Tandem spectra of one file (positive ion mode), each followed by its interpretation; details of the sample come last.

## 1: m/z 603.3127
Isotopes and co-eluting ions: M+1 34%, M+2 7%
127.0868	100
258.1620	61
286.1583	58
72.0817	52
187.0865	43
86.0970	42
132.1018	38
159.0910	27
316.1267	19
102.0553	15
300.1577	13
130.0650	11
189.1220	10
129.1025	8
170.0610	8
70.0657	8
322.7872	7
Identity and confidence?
Low-mass fragments fit 127.0868 C6H11N2O+, 102.0553 C4H8NO2+, 86.0970 C5H12N+. Often a marker: 86.0970 (leucine or isoleucine immonium); isomers are possible. Retention 562 s. Collision energy 30.

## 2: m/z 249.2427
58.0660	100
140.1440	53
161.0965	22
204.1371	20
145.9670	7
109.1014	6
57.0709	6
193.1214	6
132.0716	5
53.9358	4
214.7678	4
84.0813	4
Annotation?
No annotation. Retention 622 s. Collision energy 30.

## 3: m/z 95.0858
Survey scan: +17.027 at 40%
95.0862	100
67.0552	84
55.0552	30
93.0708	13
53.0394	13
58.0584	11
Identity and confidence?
Precursor loses C2H4 to 67.0552, C3H6 to 53.0394. Retention 547 s. Collision energy 30.

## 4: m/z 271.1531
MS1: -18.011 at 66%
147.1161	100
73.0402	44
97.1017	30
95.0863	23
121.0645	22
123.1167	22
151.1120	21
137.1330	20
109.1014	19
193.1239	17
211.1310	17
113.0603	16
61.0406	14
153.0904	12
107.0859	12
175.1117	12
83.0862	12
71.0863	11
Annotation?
Precursor loses C6H10O5 to 109.1014. Tentative composition C14H23O5+. This ion alone may not settle the call. Retention 634 s. Collision energy 30.

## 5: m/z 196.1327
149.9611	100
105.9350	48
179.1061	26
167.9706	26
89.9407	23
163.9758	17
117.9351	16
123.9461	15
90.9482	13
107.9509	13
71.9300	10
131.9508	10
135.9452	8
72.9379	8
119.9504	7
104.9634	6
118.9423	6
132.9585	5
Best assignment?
Composition C11H18NO2+; not identified further. This ion alone may not settle the call. Much of the strong signal is not assigned to this ion. The spectrum may be mixed. Retention 673 s. Collision energy 30.

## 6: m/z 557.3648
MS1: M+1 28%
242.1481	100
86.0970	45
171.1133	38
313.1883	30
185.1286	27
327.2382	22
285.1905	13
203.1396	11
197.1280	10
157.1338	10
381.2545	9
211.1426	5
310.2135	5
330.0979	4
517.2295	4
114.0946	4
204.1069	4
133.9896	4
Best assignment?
Ion C26H49N6O7+, likely [M+H]+ of C26H48N6O7; structure open. Retention 634 s. Collision energy 30.

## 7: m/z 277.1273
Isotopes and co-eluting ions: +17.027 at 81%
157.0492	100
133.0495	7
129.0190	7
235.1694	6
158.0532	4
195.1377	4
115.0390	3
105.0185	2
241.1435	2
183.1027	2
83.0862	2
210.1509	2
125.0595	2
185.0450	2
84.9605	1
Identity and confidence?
[M+H]+ of C12H20O7; best candidate, uncertain: Triethyl citrate, CCOC(=O)CC(O)(CC(=O)OCC)C(=O)OCC. This ion alone may not settle the call. Retention 647 s. Collision energy 30.

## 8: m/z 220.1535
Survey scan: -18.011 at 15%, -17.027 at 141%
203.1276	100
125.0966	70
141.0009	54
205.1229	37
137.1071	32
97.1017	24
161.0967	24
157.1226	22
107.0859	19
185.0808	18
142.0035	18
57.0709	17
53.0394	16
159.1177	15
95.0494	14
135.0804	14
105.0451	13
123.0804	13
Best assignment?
Precursor loses NH3 to 203.1276. Low-mass fragments fit 157.1226 C9H17O2+, 97.1017 C7H13+. Retention 703 s. Collision energy 30.

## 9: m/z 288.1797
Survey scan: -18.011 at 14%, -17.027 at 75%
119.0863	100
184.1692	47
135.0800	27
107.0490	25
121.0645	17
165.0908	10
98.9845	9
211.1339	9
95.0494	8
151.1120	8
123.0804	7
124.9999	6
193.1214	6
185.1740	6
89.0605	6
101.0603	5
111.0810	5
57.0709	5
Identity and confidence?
Ion C14H26NO5+, likely [M+NH4]+ of C14H22O5; structure open. Retention 634 s. Collision energy 30.

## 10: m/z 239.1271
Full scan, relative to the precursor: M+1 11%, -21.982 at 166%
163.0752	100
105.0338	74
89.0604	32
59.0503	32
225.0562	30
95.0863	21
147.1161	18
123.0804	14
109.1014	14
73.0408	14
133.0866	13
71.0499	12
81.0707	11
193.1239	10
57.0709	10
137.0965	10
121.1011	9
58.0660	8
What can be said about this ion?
Precursor loses CH2O2 to 193.1239. Ion C13H19O4+, likely [M+H]+ of C13H18O4; structure open. Class: Benzene and substituted derivatives. Retention 701 s. Collision energy 30.

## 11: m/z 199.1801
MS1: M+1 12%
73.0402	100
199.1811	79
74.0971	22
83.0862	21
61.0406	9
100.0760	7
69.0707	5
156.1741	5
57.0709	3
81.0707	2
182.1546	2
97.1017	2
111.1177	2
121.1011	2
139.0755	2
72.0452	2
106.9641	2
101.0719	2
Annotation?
Ion C11H23N2O+, likely [M+H]+ of C11H22N2O; structure open. Retention 565 s. Collision energy 30.
Structure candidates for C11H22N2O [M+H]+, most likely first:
- 3-cyclohexyl-1,1-diethylurea, CCN(CC)C(=O)NC1CCCCC1 0.10
- not listed 0.90

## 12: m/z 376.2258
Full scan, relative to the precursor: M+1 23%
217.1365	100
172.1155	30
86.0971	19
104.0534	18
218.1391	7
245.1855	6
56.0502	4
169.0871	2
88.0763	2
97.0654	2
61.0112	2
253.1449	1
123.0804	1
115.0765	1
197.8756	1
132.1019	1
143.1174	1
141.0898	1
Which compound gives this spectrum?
Ion C17H34N3O4S+, likely [M+H]+ of C17H33N3O4S; structure open. Retention 542 s. Collision energy 30.

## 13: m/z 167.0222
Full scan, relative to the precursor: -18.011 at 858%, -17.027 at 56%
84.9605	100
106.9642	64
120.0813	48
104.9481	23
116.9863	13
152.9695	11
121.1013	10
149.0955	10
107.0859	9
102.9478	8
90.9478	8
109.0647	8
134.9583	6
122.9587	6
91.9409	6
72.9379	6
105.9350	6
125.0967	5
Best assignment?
Reads as inorganic or metal-containing ion. Retention 469 s. Collision energy 30.

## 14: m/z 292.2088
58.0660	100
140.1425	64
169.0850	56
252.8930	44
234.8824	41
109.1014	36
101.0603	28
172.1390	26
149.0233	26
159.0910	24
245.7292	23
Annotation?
Low-mass fragments fit 109.1014 C8H13+. Retention 552 s. Collision energy 30.

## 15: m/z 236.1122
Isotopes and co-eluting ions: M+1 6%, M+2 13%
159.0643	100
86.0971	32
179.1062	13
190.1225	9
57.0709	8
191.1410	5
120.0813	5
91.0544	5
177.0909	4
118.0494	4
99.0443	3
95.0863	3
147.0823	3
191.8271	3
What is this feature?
Tentative composition C9H18NO6+. Retention 491 s. Collision energy 30.

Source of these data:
Sample origin: Homo sapiens
Acquired on: Agilent 6545 QTOF
Sample: genotype: control (empty vector); strain: MDA-MB-231; extract: 80% methanol; material: breast cancer cells; chromatography: Reversed phase; Agilent InfityLab Poroshell 120 SB-C18 (100 x 2.1mm, 2.7um)
Title: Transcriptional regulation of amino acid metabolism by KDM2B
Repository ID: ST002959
